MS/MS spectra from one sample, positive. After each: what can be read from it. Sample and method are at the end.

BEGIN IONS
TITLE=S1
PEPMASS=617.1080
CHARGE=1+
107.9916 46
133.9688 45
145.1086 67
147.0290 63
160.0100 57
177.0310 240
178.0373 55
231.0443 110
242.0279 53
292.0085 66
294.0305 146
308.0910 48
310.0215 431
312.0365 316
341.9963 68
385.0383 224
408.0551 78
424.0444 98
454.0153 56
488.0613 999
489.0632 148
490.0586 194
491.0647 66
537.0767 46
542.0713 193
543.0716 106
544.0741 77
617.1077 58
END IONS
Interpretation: Mass differences fit C2H5NO2 to 542.0713, C5H7NO3 to 488.0613. No formula scored well. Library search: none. Elutes at 4.2 min.

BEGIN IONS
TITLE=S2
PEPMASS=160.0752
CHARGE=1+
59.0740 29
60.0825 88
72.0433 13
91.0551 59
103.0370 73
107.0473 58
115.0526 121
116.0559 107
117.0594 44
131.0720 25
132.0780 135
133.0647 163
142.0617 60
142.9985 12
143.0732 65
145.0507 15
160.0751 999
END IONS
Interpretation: Mass differences fit HCN to 133.0647, CH3NO to 115.0526. Likely formula C10H9NO ([M+H]+, ion C10H10NO+). Elutes at 4.7 min.

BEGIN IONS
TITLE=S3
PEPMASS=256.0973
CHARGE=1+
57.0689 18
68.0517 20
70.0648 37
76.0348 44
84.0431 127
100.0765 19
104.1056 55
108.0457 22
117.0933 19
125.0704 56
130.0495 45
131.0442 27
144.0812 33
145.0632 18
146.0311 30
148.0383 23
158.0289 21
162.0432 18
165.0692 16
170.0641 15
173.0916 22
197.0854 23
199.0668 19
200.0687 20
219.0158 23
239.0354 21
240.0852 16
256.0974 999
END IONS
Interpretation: Small ions: 144.0812 C10H10N+, 100.0765 C5H10NO+, 70.0648 C4H8N+. No formula scored well. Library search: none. Elutes at 4.9 min.

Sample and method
Sample origin: Homo sapiens
Mass spectrometer: 6545 Q-TOF LC/MS
Material: lung cancer cell lysate
Strain: A549
Project: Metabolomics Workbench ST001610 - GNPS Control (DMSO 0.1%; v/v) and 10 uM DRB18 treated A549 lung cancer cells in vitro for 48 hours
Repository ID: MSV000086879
